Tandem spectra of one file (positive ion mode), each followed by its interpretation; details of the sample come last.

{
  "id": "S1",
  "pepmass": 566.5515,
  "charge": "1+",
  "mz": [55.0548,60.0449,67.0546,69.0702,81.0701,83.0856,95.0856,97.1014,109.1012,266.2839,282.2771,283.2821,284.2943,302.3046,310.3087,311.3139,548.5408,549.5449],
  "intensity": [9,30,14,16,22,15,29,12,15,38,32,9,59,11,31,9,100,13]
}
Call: Tentatively the lipid Cer 36:1;O2 (C36H71NO3, [M+H]+). Observed at 6.2 min.
Annotated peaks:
55.0548: C4H7+
60.0449: C2H6NO+
67.0546: C5H7+
69.0702: C5H9+
81.0701: C6H9+
83.0856: C6H11+
95.0856: C7H11+
97.1014: C7H13+
109.1012: C8H13+
266.2839: C18H36N+
284.2943: C18H38NO+
302.3046: C18H40NO2+
310.3087: C20H40NO+
548.5408: C36H70NO2+

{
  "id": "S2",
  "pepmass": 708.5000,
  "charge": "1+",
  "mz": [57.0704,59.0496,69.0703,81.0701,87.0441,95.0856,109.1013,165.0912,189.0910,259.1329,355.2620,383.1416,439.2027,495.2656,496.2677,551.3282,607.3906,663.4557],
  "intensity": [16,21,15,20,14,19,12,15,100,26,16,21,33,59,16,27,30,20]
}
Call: Best ion formula, uncertain: C38H71NNaO9+. This ion alone may not settle the call. Observed at 6.1 min.
Annotated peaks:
57.0704: C4H9+
59.0496: C3H7O+
69.0703: C5H9+
81.0701: C6H9+
87.0441: C4H7O2+
95.0856: C7H11+
109.1013: C8H13+
165.0912: C10H13O2+
189.0910: C12H13O2+
259.1329: C16H19O3+

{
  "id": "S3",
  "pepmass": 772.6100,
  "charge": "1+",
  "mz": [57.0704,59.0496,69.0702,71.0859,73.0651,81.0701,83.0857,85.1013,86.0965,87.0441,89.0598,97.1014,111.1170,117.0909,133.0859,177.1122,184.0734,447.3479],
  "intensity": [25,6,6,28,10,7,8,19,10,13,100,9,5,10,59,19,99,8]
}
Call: Small ions: 111.1170 C8H15+, 97.1014 C7H13+, 89.0598 C4H9O2+, 87.0441 C4H7O2+, 86.0965 C5H12N+, 85.1013 C6H13+, 83.0857 C6H11+, 81.0701 C6H9+, 73.0651 C4H9O+, 71.0859 C5H11+, 69.0702 C5H9+, 59.0496 C3H7O+, 57.0704 C4H9+. Often a marker: 89.0598 (polyethylene glycol unit); isomers are possible. Observed at 6.2 min.

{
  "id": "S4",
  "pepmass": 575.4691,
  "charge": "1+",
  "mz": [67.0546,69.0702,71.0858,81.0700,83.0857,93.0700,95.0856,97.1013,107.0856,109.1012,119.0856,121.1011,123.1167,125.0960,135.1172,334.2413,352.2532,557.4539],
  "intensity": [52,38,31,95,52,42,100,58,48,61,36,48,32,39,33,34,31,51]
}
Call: Small ions: 123.1167 C9H15+, 119.0856 C9H11+, 109.1012 C8H13+, 107.0856 C8H11+, 97.1013 C7H13+, 95.0856 C7H11+, 93.0700 C7H9+, 83.0857 C6H11+, 81.0700 C6H9+, 71.0858 C5H11+, 69.0702 C5H9+, 67.0546 C5H7+. Observed at 6.1 min.

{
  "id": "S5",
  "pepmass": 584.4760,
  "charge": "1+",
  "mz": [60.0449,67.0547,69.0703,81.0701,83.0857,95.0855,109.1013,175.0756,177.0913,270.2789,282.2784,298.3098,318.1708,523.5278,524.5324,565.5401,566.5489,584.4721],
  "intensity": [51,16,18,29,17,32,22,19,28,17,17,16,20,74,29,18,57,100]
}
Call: Best ion formula, uncertain: C30H66NO9+. This scan alone may not settle the call. Observed at 6.3 min.
Annotated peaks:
67.0547: C5H7+
69.0703: C5H9+
81.0701: C6H9+
83.0857: C6H11+
95.0855: C7H11+
109.1013: C8H13+
175.0756: C11H11O2+
177.0913: C11H13O2+
270.2789: C17H36NO+
282.2784: C18H36NO+
298.3098: C19H40NO+
584.4721: C30H66NO9+ (precursor)

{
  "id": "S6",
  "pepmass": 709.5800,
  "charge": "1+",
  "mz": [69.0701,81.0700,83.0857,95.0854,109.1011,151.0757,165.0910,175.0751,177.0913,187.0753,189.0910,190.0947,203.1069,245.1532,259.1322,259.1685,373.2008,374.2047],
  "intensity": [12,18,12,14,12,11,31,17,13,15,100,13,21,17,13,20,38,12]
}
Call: Small ions: 109.1011 C8H13+, 95.0854 C7H11+, 83.0857 C6H11+, 81.0700 C6H9+, 69.0701 C5H9+. Candidate ion formulas, none certain: C46H77O5+ 0.10. Observed at 6.3 min.

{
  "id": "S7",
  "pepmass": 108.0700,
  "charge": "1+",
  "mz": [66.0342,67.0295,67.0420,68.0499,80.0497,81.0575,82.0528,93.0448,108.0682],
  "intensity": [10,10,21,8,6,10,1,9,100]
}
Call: Small ions: 93.0448 C5H5N2+, 80.0497 C5H6N+, 68.0499 C4H6N+, 67.0295 C3H3N2+, 66.0342 C4H4N+. Observed at 6.3 min.

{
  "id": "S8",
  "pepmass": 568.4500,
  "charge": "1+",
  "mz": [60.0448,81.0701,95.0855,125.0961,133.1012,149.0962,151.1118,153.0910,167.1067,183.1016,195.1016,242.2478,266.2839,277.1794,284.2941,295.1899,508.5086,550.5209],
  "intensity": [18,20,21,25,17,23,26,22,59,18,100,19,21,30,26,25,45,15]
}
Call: Small ions: 95.0855 C7H11+, 81.0701 C6H9+, 60.0448 C2H6NO+. Observed at 6.2 min.

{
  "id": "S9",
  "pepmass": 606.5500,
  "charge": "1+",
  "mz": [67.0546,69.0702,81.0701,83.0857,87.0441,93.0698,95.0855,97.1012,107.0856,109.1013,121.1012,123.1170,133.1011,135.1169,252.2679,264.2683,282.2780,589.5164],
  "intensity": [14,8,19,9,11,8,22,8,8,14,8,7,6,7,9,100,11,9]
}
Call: Likely the lipid Cer 38:3;O3 (C38H71NO4, [M+H]+). Observed at 6.1 min.
Annotated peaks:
67.0546: C5H7+
69.0702: C5H9+
81.0701: C6H9+
83.0857: C6H11+
87.0441: C4H7O2+
93.0698: C7H9+
95.0855: C7H11+
97.1012: C7H13+
107.0856: C8H11+
109.1013: C8H13+
123.1170: C9H15+
252.2679: C17H34N+
264.2683: C18H34N+
282.2780: C18H36NO+
589.5164: C38H69O4+

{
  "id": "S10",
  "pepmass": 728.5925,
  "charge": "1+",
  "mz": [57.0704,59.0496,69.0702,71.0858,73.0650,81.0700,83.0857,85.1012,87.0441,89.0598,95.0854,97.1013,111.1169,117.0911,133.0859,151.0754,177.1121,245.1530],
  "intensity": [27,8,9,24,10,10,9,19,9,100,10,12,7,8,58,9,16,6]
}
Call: [M+NH4]+ of C38H78O11; a weak lead is CCCCCCCCCCCCCCCCCCOCCOCCOCCOCCOCCOCCOCCOCCOCCOCCO or something close to it. Observed at 6.2 min.
Chance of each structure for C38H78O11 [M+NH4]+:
0.66 CCCCCCCCCCCCCCCCCCOCCOCCOCCOCCOCCOCCOCCOCCOCCOCCO
0.34 not listed
Annotated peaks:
57.0704: C4H9+
59.0496: C3H7O+
69.0702: C5H9+
71.0858: C5H11+
73.0650: C4H9O+
81.0700: C6H9+
83.0857: C6H11+
85.1012: C6H13+
87.0441: C4H7O2+
95.0854: C7H11+
97.1013: C7H13+
111.1169: C8H15+
117.0911: C6H13O2+
151.0754: C9H11O2+
245.1530: C16H21O2+

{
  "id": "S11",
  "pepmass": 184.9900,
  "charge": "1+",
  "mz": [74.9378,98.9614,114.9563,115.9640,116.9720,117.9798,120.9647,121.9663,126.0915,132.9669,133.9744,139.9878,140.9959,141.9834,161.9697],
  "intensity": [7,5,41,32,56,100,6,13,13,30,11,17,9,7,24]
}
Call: Likely inorganic or metal-containing ion. Observed at 6.3 min.

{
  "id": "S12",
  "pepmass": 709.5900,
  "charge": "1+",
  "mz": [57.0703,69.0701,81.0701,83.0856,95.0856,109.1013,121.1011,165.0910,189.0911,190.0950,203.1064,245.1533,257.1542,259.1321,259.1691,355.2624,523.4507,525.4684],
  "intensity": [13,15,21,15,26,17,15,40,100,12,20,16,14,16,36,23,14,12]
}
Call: Small ions: 109.1013 C8H13+, 95.0856 C7H11+, 83.0856 C6H11+, 81.0701 C6H9+, 69.0701 C5H9+, 57.0703 C4H9+. Candidate ion formulas, none certain: C50H77O2+ 0.27. Observed at 6.1 min.

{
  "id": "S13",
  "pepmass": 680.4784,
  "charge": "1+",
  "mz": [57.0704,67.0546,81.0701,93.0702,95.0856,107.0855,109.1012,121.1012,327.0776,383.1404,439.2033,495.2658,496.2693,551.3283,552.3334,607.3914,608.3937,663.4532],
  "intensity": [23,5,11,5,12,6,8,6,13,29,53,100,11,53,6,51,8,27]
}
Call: Likely Tris(2,4-di-tert-butylphenyl)phosphate, CC(C)(C)c1ccc(OP(=O)(Oc2ccc(C(C)(C)C)cc2C(C)(C)C)Oc2ccc(C(C)(C)C)cc2C(C)(C)C)c(C(C)(C)C)c1 (C42H63O4P, [M+NH4]+). Observed at 6.1 min.
Chance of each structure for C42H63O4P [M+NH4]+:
0.83 Tris(2,4-di-tert-butylphenyl)phosphate, CC(C)(C)c1ccc(OP(=O)(Oc2ccc(C(C)(C)C)cc2C(C)(C)C)Oc2ccc(C(C)(C)C)cc2C(C)(C)C)c(C(C)(C)C)c1
0.17 not listed
Annotated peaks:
57.0704: C4H9+ (*C(C)(C)C)
67.0546: C5H7+
81.0701: C6H9+
93.0702: C7H9+
95.0856: C7H11+
107.0855: C8H11+
109.1012: C8H13+
327.0776: C18H16O4P+
383.1404: C22H24O4P+
439.2033: C26H32O4P+
495.2658: C30H40O4P+
551.3283: C34H48O4P+
607.3914: C38H56O4P+
663.4532: C42H64O4P+

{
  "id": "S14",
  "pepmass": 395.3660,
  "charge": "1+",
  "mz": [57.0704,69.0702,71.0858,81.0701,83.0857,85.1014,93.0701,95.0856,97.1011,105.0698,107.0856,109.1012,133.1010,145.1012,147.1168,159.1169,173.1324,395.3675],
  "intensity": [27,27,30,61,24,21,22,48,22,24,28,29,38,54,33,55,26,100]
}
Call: C29H47+; most likely C29H50O2 as [M+H-2H2O]+. No structure assigned. Observed at 6.1 min.
Annotated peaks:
57.0704: C4H9+
69.0702: C5H9+
71.0858: C5H11+
81.0701: C6H9+
83.0857: C6H11+
85.1014: C6H13+
93.0701: C7H9+
95.0856: C7H11+
97.1011: C7H13+
105.0698: C8H9+
107.0856: C8H11+
109.1012: C8H13+
145.1012: C11H13+
147.1168: C11H15+
159.1169: C12H15+
173.1324: C13H17+
395.3675: C29H47+ (precursor)

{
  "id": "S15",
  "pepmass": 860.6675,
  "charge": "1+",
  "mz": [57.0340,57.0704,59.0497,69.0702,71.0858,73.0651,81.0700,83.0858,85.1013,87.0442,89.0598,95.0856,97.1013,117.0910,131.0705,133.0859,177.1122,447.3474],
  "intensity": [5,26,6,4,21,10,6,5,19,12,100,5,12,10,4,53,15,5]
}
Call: Best ion formula, uncertain: C44H94NO14+. Observed at 6.2 min.
Chance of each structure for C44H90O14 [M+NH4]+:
0.29 CCCCCCCCCCCCCCCCCCOCCOCCOCCOCCOCCOCCOCCOCCOCCOCCOCCOCCOCCO
0.71 not listed
Annotated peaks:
57.0340: C3H5O+
57.0704: C4H9+
59.0497: C3H7O+
69.0702: C5H9+
71.0858: C5H11+
73.0651: C4H9O+
81.0700: C6H9+
83.0858: C6H11+
85.1013: C6H13+
87.0442: C4H7O2+
89.0598: C4H9O2+
95.0856: C7H11+
97.1013: C7H13+
117.0910: C6H13O2+
131.0705: C6H11O3+
177.1122: C8H17O4+
447.3474: C28H47O4+

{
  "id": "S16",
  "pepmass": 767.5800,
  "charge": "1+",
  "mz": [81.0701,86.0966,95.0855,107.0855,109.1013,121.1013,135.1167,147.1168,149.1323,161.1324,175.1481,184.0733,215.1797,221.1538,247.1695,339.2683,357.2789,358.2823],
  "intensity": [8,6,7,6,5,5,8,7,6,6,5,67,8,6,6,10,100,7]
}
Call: Small ions: 161.1324 C12H17+, 149.1323 C11H17+, 147.1168 C11H15+, 109.1013 C8H13+, 107.0855 C8H11+, 95.0855 C7H11+, 86.0966 C5H12N+, 81.0701 C6H9+. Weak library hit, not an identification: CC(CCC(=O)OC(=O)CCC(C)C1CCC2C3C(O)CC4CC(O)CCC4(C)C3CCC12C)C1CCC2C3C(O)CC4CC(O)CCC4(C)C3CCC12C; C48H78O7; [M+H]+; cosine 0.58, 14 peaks. Observed at 6.1 min.

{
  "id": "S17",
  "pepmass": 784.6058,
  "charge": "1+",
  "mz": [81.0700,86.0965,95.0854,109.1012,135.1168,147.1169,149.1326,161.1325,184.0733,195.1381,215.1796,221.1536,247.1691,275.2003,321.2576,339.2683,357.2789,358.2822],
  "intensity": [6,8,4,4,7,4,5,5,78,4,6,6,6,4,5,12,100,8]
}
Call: Small ions: 86.0965 C5H12N+, 81.0700 C6H9+. Observed at 6.1 min.

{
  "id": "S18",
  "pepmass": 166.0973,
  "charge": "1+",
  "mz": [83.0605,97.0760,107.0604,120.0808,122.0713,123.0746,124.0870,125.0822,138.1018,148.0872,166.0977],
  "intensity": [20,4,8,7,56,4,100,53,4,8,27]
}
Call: C8H12N3O+; most likely C8H11N3O as [M+H]+. No structure assigned. Observed at 6.4 min.
Chance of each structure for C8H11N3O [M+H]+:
0.05 N-[(2-methylpyrimidin-4-yl)methyl]acetamide, CC(=O)NCc1ccnc(C)n1
0.05 CC(=O)Cc1cnc(C)nc1N (in silico)
0.03 Cc1ncc(CCC=O)c(N)n1 (in silico)
0.87 not listed
Annotated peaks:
83.0605: C4H7N2+
107.0604: C6H7N2+
122.0713: C6H8N3+
124.0870: C6H10N3+
148.0872: C8H10N3+
166.0977: C8H12N3O+ (precursor)

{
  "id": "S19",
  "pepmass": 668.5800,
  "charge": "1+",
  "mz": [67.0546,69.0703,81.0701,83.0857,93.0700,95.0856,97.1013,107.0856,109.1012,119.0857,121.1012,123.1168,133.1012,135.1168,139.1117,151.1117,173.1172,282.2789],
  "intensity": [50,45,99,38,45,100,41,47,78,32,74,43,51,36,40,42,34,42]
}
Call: Candidate ion formulas, none certain: C40H78NO6+ 0.56. If right, neutral C40H74O6, [M+NH4]+. If C40H78NO6+: fragments: 282.2789 C18H36NO+, 173.1172 C9H17O3+, 151.1117 C10H15O+, 139.1117 C9H15O+, 123.1168 C9H15+, 119.0857 C9H11+, 109.1012 C8H13+, 107.0856 C8H11+, 97.1013 C7H13+, 95.0856 C7H11+, 93.0700 C7H9+, 83.0857 C6H11+, 81.0701 C6H9+, 69.0703 C5H9+, 67.0546 C5H7+. Observed at 6.2 min.

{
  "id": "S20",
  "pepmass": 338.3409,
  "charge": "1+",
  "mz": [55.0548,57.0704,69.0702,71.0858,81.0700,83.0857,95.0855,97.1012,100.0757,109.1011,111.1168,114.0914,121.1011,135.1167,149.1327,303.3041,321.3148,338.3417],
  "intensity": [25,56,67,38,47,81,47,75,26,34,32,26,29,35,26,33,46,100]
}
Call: C22H44NO+; most likely C22H43NO as [M+H]+. No structure assigned. Observed at 6.2 min.
Annotated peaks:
55.0548: C4H7+
57.0704: C4H9+
69.0702: C5H9+
71.0858: C5H11+
81.0700: C6H9+
83.0857: C6H11+
95.0855: C7H11+
97.1012: C7H13+
100.0757: C5H10NO+
109.1011: C8H13+
111.1168: C8H15+
114.0914: C6H12NO+
149.1327: C11H17+
303.3041: C22H39+
321.3148: C22H41O+
338.3417: C22H44NO+ (precursor)

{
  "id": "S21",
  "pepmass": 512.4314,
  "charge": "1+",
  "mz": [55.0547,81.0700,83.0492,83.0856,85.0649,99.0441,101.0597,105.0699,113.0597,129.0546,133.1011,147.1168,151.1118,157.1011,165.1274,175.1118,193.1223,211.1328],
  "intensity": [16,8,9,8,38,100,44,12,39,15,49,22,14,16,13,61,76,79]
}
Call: C30H58NO5+; most likely C30H54O5 as [M+NH4]+. No structure assigned. Observed at 6.2 min.
Annotated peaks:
55.0547: C4H7+
81.0700: C6H9+
83.0492: C5H7O+
83.0856: C6H11+
85.0649: C5H9O+
99.0441: C5H7O2+
101.0597: C5H9O2+
105.0699: C8H9+
113.0597: C6H9O2+
129.0546: C6H9O3+
147.1168: C11H15+
151.1118: C10H15O+
157.1011: C12H13+
165.1274: C11H17O+
175.1118: C12H15O+
193.1223: C12H17O2+
211.1328: C12H19O3+

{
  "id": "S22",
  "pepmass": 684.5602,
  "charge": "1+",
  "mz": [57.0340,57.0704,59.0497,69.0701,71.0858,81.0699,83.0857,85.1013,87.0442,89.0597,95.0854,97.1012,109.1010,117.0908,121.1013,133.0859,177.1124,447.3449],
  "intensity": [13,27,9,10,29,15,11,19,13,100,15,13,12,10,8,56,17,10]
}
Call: [M+NH4]+ of C36H74O10; a weak lead is CCCCCCCCCCCCCCCCCCOCCOCCOCCOCCOCCOCCOCCOCCOCCO or something close to it. Observed at 6.2 min.
Chance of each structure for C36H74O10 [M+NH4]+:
0.59 CCCCCCCCCCCCCCCCCCOCCOCCOCCOCCOCCOCCOCCOCCOCCO
0.41 not listed
Annotated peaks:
57.0340: C3H5O+
57.0704: C4H9+
59.0497: C3H7O+
69.0701: C5H9+
71.0858: C5H11+
81.0699: C6H9+
83.0857: C6H11+
85.1013: C6H13+
87.0442: C4H7O2+
95.0854: C7H11+
97.1012: C7H13+
109.1010: C8H13+
117.0908: C6H13O2+

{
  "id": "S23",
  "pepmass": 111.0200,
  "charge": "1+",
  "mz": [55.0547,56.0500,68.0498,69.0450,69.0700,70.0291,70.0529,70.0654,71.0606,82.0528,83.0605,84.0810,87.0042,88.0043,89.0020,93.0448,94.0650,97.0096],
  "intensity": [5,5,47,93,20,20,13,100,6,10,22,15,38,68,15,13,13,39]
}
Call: Unassigned. Observed at 6.2 min.

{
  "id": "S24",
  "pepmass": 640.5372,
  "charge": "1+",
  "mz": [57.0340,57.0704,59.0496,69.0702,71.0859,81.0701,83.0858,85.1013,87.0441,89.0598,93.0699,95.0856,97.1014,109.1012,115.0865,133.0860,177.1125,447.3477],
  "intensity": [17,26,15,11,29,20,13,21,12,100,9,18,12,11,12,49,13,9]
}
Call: [M+NH4]+ of C34H70O9; a weak lead is CCCCCCCCCCCCCCCCCCOCCOCCOCCOCCOCCOCCOCCOCCO or something close to it. Observed at 6.2 min.
Chance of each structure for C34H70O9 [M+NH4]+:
0.57 CCCCCCCCCCCCCCCCCCOCCOCCOCCOCCOCCOCCOCCOCCO
0.43 not listed
Annotated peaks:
57.0340: C3H5O+
57.0704: C4H9+
59.0496: C3H7O+
69.0702: C5H9+
71.0859: C5H11+
81.0701: C6H9+
83.0858: C6H11+
85.1013: C6H13+
87.0441: C4H7O2+
93.0699: C7H9+
95.0856: C7H11+
97.1014: C7H13+
109.1012: C8H13+

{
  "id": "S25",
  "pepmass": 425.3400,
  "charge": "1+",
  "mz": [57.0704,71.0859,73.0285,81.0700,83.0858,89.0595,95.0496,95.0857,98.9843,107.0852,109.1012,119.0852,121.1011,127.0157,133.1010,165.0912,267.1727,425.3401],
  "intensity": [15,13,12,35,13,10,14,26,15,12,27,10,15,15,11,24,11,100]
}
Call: Best ion formula, uncertain: C29H45O2+. Observed at 6.0 min.
Annotated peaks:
57.0704: C4H9+
71.0859: C5H11+
73.0285: C3H5O2+
81.0700: C6H9+
83.0858: C6H11+
95.0496: C6H7O+
95.0857: C7H11+
107.0852: C8H11+
109.1012: C8H13+
119.0852: C9H11+
165.0912: C10H13O2+
425.3401: C29H45O2+ (precursor)

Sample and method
Organism: Homo sapiens
Mass spectrometer: Q Exactive
Preparation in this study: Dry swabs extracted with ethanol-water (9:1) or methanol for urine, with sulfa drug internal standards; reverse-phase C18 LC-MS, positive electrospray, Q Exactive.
Material: feces
Clinical group: healthy
Extract: ethanol-water (9:1)
Method: C18 positive ESI, Q Exactive
Data set: Amerindians UrbanizationGradient
Accession: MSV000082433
